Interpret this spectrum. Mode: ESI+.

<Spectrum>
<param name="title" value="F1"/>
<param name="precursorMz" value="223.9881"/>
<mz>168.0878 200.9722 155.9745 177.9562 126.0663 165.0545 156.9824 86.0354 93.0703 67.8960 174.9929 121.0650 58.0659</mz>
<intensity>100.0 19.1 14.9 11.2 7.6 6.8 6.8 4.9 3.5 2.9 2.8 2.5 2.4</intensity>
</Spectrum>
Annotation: Likely inorganic or metal-containing ion. This scan alone may not settle the call. Observed at 3.5 min.

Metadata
MS platform: QExactive+
Run type: blank
Project: DOM LCMS Interlab Ring Trial - Lab 9
Tags: Interlab DOM LCMS ring trial
Accession: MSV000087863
